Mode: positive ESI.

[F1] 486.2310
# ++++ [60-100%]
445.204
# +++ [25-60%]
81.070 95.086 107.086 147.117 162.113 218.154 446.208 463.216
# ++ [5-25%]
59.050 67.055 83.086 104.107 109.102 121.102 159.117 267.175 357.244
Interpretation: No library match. Formula: undetermined. Low-mass fragments fit 162.113 C7H16NO3+, 159.117 C12H15+, 147.117 C11H15+, 121.102 C9H13+, 109.102 C8H13+, 107.086 C8H11+, 104.107 C5H14NO+, 95.086 C7H11+, 83.086 C6H11+, 81.070 C6H9+, 67.055 C5H7+, 59.050 C3H7O+. It comes off at 4.7 min.

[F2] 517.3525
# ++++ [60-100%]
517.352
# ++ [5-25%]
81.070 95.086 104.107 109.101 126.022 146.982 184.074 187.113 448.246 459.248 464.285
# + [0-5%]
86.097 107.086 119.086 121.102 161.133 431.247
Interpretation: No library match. Formula: undetermined. Low-mass fragments fit 161.133 C12H17+, 121.102 C9H13+, 119.086 C9H11+, 109.101 C8H13+, 107.086 C8H11+, 104.107 C5H14NO+, 95.086 C7H11+, 86.097 C5H12N+, 81.070 C6H9+. It comes off at 4.8 min.

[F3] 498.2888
# ++++ [60-100%]
165.091 [C10H13O2+]
# ++ [5-25%]
126.022 [C2H8NO3S+] 166.095 346.205 [C17H32NO4S+]
# + [0-5%]
123.117 184.074
Interpretation: Ion C26H44NO6S+, likely [M+H]+ of C26H43NO6S; structure open. Class: Prenol lipids. It comes off at 4.7 min.
Candidates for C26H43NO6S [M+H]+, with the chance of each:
  Cc1c(C)c2c(c(C)c1O)CCC(C)(CCCC(C)CCCC(C)C(=O)NCCS(=O)(=O)O)O2 (in silico) 0.16
  none of these 0.84

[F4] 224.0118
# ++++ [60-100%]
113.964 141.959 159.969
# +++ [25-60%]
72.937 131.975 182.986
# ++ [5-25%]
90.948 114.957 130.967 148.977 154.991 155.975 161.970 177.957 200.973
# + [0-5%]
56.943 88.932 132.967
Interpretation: Likely inorganic or metal-containing ion. It comes off at 4.8 min.

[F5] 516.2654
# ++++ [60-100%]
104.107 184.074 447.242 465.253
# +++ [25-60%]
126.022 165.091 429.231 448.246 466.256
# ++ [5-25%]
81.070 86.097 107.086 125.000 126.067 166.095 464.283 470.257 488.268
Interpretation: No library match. Ranked ion formulas (unconfirmed): C25H42NO8S+ 0.26. Low-mass fragments fit 126.067 C5H8N3O+, 107.086 C8H11+, 104.107 C5H14NO+, 86.097 C5H12N+, 81.070 C6H9+. It comes off at 4.7 min.

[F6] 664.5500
# ++++ [60-100%]
274.274 [C16H36NO2+]
# +++ [25-60%]
60.045 [C2H6NO+] 256.264 [C16H34NO+]
# ++ [5-25%]
81.070 [C6H9+] 83.086 [C6H11+] 95.086 [C7H11+] 109.102 [C8H13+] 226.253 [C15H32N+] 238.254 [C16H32N+] 257.267 275.278
# + [0-5%]
67.055 69.070 [C5H9+] 184.074 254.248 [C16H32NO+]
Interpretation: Best ion formula, uncertain: C40H74NO6+. It comes off at 4.7 min.

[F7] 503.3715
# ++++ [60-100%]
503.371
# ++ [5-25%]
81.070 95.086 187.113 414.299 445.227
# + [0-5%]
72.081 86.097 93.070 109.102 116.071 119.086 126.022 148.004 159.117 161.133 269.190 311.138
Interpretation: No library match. Formula: undetermined. Low-mass fragments fit 161.133 C12H17+, 159.117 C12H15+, 119.086 C9H11+, 116.071 C5H10NO2+, 109.102 C8H13+, 95.086 C7H11+, 93.070 C7H9+, 86.097 C5H12N+, 81.070 C6H9+, 72.081 C4H10N+. It comes off at 4.8 min.

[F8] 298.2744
# ++++ [60-100%]
280.264 [C18H34NO+]
# ++ [5-25%]
55.055 [C4H7+] 56.050 [C3H6N+] 67.055 [C5H7+] 69.070 [C5H9+] 81.070 [C6H9+] 83.086 [C6H11+] 93.070 [C7H9+] 95.086 [C7H11+] 109.102 [C8H13+] 121.102 [C9H13+] 250.253 [C17H32N+] 253.195 262.253 [C18H32N+] 281.267
# + [0-5%]
82.065 [C5H8N+] 107.086 [C8H11+] 145.102 [C11H13+]
Interpretation: A weak lead: SPB 18:2;O2, C18H35NO2, [M+H]+. It comes off at 4.8 min.

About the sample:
Sample origin: Mus musculus
Mass spectrometer: Q-Exactive
Preparation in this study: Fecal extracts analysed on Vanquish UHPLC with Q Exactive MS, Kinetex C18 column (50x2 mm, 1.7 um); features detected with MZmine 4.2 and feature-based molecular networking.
Material: feces
Genotype: Apoe knockout
Dataset: ApoEKO IHC mousegut
